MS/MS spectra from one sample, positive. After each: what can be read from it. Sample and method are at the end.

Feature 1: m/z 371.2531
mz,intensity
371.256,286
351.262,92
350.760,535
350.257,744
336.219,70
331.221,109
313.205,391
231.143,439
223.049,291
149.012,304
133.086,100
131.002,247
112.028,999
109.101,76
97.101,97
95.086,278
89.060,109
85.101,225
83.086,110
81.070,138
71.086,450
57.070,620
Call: By mass alone: 133.086 C6H13O3+, 109.101 C8H13+, 97.101 C7H13+, 95.086 C7H11+, 89.060 C4H9O2+, 85.101 C6H13+, 83.086 C6H11+, 81.070 C6H9+, 71.086 C5H11+, 57.070 C4H9+. Eluted at 7.7 min.

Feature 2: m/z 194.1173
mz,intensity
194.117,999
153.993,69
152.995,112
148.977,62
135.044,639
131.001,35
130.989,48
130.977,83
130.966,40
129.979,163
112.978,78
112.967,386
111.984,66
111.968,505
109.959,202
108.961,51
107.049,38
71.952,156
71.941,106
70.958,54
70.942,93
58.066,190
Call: The ion is C11H16NO2+. This scan alone may not settle the call. Eluted at 7.8 min.

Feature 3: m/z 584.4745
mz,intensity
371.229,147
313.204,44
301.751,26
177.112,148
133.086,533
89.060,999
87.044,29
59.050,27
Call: Tentatively CCCCCCCCCCCCCCOCCOCCOCCOCCOCCOCCOCCOCCO or a related isomer (C30H62O9, [M+NH4]+). Likely class: Organooxygen compounds. Eluted at 7.8 min.
Peak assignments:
  371.229 = C16H35O9+
  177.112 = C8H17O4+
  133.086 = C6H13O3+
  89.060 = C4H9O2+
Possible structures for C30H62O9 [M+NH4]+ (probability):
  0.62 CCCCCCCCCCCCCCOCCOCCOCCOCCOCCOCCOCCOCCO
  0.38 not listed

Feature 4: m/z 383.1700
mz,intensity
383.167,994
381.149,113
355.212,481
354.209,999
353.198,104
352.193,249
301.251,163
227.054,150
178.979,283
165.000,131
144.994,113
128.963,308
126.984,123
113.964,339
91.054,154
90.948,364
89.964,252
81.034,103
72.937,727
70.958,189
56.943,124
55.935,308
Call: Probably not a sample metabolite as such: iron adduct ion, FeC13H33N3O6+. This scan alone may not settle the call. Eluted at 7.8 min.

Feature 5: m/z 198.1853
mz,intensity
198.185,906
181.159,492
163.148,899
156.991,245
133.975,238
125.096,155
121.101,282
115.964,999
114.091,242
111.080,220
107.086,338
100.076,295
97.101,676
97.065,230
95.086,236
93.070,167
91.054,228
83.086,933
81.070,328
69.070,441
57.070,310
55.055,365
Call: The ion is C12H24NO+. Likely class: Fatty Acyls. Eluted at 7.8 min.
Peak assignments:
  198.185 = C12H24NO+ precursor
  181.159 = C12H21O+ (loss of NH3)
  163.148 = C12H19+ (loss of H2O + NH3)
  125.096 = C8H13O+ (loss of C4H11N)
  121.101 = C9H13+ (loss of C3H11NO)
  114.091 = C6H12NO+ (loss of C6H12)
  111.080 = C7H11O+ (loss of C5H13N)
  107.086 = C8H11+ (loss of C4H13NO)
  100.076 = C5H10NO+ (loss of C7H14)
  97.101 = C7H13+ (loss of C5H11NO)
  97.065 = C6H9O+ (loss of C6H15N)
  95.086 = C7H11+ (loss of C5H13NO)
  93.070 = C7H9+ (loss of C5H15NO)
  91.054 = C7H7+ (loss of C5H17NO)
  83.086 = C6H11+ (loss of C6H13NO)
  81.070 = C6H9+ (loss of C6H15NO)
  69.070 = C5H9+ (loss of C7H15NO)
  57.070 = C4H9+ (loss of C8H15NO)
  55.055 = C4H7+ (loss of C8H17NO)
Possible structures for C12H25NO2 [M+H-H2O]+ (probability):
  0.07 3-hydroxydodecanamide, CCCCCCCCCC(O)CC(N)=O
  0.03 CCCCCCC(O)CCCCC(N)=O (in silico)
  0.90 not listed

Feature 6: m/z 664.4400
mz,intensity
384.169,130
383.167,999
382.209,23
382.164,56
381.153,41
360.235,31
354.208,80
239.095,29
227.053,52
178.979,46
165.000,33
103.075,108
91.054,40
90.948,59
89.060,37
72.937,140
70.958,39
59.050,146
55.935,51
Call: By mass alone: 103.075 C5H11O2+, 59.050 C3H7O+. Eluted at 7.8 min.

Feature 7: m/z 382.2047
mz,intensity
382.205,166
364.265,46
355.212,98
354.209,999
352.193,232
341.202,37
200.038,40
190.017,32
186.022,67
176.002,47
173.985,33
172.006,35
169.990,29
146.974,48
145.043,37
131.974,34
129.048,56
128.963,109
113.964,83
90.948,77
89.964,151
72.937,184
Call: Ranked ion formulas (unconfirmed): C20H32NO4S+ (score 0.53, explains 45%). If right, neutral C20H31NO4S, [M+H]+. If C20H32NO4S+: peaks explained: 354.209 C19H32NO3S+, 352.193 C19H30NO3S+, 200.038 C8H10NO3S+, 186.022 C7H8NO3S+, 176.002 C5H6NO4S+, 128.963 C4HO3S+, 113.964 C3NO2S+, 89.964 CNO2S+. Neutral losses: CO to 354.209. Eluted at 7.8 min.

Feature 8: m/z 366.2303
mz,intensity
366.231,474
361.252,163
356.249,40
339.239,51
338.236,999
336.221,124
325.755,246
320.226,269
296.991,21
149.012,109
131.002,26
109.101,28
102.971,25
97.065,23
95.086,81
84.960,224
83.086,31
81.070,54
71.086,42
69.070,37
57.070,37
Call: Ranked ion formulas (unconfirmed): C17H36NO5S+ (score 0.24, explains 57%). Neutral losses: CO to 338.236, CH2O to 336.221. By mass alone: 95.086 C7H11+, 81.070 C6H9+. Eluted at 7.8 min.

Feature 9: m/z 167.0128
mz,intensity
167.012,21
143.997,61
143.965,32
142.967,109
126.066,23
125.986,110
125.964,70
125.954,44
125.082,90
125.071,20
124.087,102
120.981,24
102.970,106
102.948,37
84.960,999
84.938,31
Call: Likely inorganic or metal-containing ion. Eluted at 7.8 min.

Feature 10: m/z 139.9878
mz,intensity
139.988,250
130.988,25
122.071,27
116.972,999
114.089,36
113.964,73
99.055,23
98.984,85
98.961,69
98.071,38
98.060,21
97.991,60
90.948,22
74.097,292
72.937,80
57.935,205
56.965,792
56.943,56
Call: Likely inorganic or metal-containing ion. Eluted at 7.9 min.

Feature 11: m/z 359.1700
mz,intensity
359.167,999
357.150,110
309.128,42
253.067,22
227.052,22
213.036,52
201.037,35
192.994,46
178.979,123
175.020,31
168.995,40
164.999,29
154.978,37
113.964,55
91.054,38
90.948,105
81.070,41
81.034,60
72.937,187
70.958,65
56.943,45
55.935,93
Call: Probably not a sample metabolite as such: iron adduct ion, FeC17H35O2S+. Eluted at 7.9 min.

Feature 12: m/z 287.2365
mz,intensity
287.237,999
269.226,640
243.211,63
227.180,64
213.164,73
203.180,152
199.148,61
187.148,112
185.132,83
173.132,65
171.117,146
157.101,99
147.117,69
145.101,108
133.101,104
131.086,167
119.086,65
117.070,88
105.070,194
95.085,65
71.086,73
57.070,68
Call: Ion C20H31O+, likely [M+H-H2O]+ of C20H32O2; structure open. Eluted at 7.9 min.
Peak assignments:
  287.237 = C20H31O+ precursor
  269.226 = C20H29+ (loss of H2O)
  243.211 = C18H27+ (loss of C2H4O)
  227.180 = C17H23+ (loss of C3H8O)
  213.164 = C16H21+ (loss of C4H10O)
  203.180 = C15H23+ (loss of C5H8O)
  199.148 = C15H19+ (loss of C5H12O)
  187.148 = C14H19+ (loss of C6H12O)
  185.132 = C14H17+ (loss of C6H14O)
  173.132 = C13H17+ (loss of C7H14O)
  171.117 = C13H15+ (loss of C7H16O)
  157.101 = C12H13+ (loss of C8H18O)
  147.117 = C11H15+ (loss of C9H16O)
  145.101 = C11H13+ (loss of C9H18O)
  133.101 = C10H13+ (loss of C10H18O)
  131.086 = C10H11+ (loss of C10H20O)
  119.086 = C9H11+ (loss of C11H20O)
  117.070 = C9H9+ (loss of C11H22O)
  105.070 = C8H9+ (loss of C12H22O)
  95.085 = C7H11+ (loss of C13H20O)
  71.086 = C5H11+
  57.070 = C4H9+

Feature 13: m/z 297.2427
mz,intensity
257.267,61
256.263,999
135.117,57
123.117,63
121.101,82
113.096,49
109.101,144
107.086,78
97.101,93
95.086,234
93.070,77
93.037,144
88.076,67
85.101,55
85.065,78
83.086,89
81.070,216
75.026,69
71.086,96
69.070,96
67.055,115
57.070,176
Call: The ion is C18H33O3+. Some main peaks are unassigned, so the spectrum may be mixed. Eluted at 7.9 min.

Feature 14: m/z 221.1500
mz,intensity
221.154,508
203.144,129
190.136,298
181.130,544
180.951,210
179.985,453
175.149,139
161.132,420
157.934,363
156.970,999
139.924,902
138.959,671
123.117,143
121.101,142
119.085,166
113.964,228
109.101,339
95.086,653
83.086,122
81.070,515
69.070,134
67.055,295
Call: By mass alone: 123.117 C9H15+, 109.101 C8H13+, 95.086 C7H11+, 83.086 C6H11+, 81.070 C6H9+, 69.070 C5H9+, 67.055 C5H7+. Eluted at 7.9 min.

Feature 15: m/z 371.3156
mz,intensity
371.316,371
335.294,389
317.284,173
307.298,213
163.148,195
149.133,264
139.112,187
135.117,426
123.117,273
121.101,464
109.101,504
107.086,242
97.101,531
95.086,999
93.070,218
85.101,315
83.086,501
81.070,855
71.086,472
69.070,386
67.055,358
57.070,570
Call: [M+H]+ of C22H42O4; probably Docosanedioate, O=C(O)CCCCCCCCCCCCCCCCCCCCC(=O)O or a near isomer. Likely class: Fatty Acyls. Eluted at 7.9 min.
Peak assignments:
  371.316 = C22H43O4+ precursor
  335.294 = C22H39O2+ (loss of 2 H2O)
  317.284 = C22H37O+ (loss of 3 H2O)
  163.148 = C12H19+
  149.133 = C11H17+
  139.112 = C9H15O+
  135.117 = C10H15+
  123.117 = C9H15+
  121.101 = C9H13+
  109.101 = C8H13+
  107.086 = C8H11+
  97.101 = C7H13+
  95.086 = C7H11+
  93.070 = C7H9+
  85.101 = C6H13+
  83.086 = C6H11+
  81.070 = C6H9+
  71.086 = C5H11+
  69.070 = C5H9+
  67.055 = C5H7+
  57.070 = C4H9+
Possible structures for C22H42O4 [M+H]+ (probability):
  0.70 Docosanedioate, O=C(O)CCCCCCCCCCCCCCCCCCCCC(=O)O
  0.30 not listed

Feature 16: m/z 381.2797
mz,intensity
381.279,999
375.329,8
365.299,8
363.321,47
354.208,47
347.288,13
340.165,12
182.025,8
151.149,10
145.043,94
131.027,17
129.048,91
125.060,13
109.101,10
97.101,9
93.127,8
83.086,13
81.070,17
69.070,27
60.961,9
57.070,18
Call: By mass alone: 125.060 C7H9O2+, 109.101 C8H13+, 97.101 C7H13+, 83.086 C6H11+, 81.070 C6H9+, 69.070 C5H9+, 57.070 C4H9+. Eluted at 7.9 min.

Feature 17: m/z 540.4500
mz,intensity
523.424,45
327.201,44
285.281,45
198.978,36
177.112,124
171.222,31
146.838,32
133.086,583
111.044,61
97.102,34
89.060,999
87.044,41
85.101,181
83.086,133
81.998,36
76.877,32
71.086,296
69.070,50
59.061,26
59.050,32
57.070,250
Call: By mass alone: 133.086 C6H13O3+, 111.044 C6H7O2+, 89.060 C4H9O2+, 85.101 C6H13+, 83.086 C6H11+, 71.086 C5H11+, 57.070 C4H9+. Commonly read as 133.086 (polyethylene glycol unit), 89.060 (polyethylene glycol unit), though other structures fit. Eluted at 7.9 min.

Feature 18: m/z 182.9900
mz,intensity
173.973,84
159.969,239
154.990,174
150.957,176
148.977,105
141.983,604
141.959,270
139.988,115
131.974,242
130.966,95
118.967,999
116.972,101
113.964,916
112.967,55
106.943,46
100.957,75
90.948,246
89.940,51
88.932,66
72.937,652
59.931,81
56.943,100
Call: Likely inorganic or metal-containing ion. Eluted at 7.9 min.

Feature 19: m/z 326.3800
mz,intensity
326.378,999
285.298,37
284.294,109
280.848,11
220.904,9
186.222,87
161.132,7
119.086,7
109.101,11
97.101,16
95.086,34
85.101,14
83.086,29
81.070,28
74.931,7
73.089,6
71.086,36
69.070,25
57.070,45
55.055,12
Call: By mass alone: 109.101 C8H13+, 97.101 C7H13+, 95.086 C7H11+, 85.101 C6H13+, 83.086 C6H11+, 81.070 C6H9+, 71.086 C5H11+, 69.070 C5H9+, 57.070 C4H9+, 55.055 C4H7+. Eluted at 7.9 min.

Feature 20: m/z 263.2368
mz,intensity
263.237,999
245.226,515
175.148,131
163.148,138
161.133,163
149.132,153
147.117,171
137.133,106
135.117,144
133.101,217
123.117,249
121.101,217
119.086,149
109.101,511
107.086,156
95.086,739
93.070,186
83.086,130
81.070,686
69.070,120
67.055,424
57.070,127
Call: The ion is C18H31O+. Likely class: Fatty Acyls. Eluted at 7.9 min.
Peak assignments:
  263.237 = C18H31O+ precursor
  245.226 = C18H29+ (loss of H2O)
  175.148 = C13H19+ (loss of C5H12O)
  163.148 = C12H19+ (loss of C6H12O)
  161.133 = C12H17+ (loss of C6H14O)
  149.132 = C11H17+ (loss of C7H14O)
  147.117 = C11H15+ (loss of C7H16O)
  137.133 = C10H17+ (loss of C8H14O)
  135.117 = C10H15+ (loss of C8H16O)
  133.101 = C10H13+ (loss of C8H18O)
  123.117 = C9H15+ (loss of C9H16O)
  121.101 = C9H13+ (loss of C9H18O)
  119.086 = C9H11+ (loss of C9H20O)
  109.101 = C8H13+ (loss of C10H18O)
  107.086 = C8H11+ (loss of C10H20O)
  95.086 = C7H11+ (loss of C11H20O)
  93.070 = C7H9+ (loss of C11H22O)
  83.086 = C6H11+ (loss of C12H20O)
  81.070 = C6H9+ (loss of C12H22O)
  69.070 = C5H9+ (loss of C13H22O)
  67.055 = C5H7+ (loss of C13H24O)
  57.070 = C4H9+

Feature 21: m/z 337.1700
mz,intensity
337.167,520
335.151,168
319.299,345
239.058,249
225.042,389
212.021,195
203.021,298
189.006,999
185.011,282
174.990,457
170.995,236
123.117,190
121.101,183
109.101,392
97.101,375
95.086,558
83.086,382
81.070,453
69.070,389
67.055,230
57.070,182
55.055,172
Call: By mass alone: 123.117 C9H15+, 121.101 C9H13+, 109.101 C8H13+, 97.101 C7H13+, 95.086 C7H11+, 83.086 C6H11+, 81.070 C6H9+, 69.070 C5H9+, 67.055 C5H7+, 57.070 C4H9+, 55.055 C4H7+. Eluted at 7.9 min.

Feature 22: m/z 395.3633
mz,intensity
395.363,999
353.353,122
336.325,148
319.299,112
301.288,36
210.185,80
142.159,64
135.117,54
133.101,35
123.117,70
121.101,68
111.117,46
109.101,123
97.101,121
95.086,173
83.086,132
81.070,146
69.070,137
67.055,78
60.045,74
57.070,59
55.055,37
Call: Best ion formula, uncertain: C24H47N2O2+. Eluted at 7.9 min.
Peak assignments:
  395.363 = C24H47N2O2+ precursor
  353.353 = C22H45N2O+ (loss of C2H2O)
  319.299 = C22H39O+ (loss of C2H8N2O)
  210.185 = C13H24NO+ (loss of C11H23NO)
  142.159 = C9H20N+
  135.117 = C10H15+
  133.101 = C10H13+
  123.117 = C9H15+
  121.101 = C9H13+
  111.117 = C8H15+
  109.101 = C8H13+
  97.101 = C7H13+
  95.086 = C7H11+
  83.086 = C6H11+
  81.070 = C6H9+
  69.070 = C5H9+
  67.055 = C5H7+
  60.045 = C2H6NO+
  57.070 = C4H9+
  55.055 = C4H7+

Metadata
Source: Mus musculus
Instrument: Q Exactive
Study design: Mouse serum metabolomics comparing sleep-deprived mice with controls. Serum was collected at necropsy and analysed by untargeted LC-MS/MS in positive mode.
Strain: C57BL/6N
Treatment: control (no sleep deprivation)
Extract: methanol-water (4:1)
Material: serum
Health: healthy
Method: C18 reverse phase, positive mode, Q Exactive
Dataset: ONR Primary - plasma
Repository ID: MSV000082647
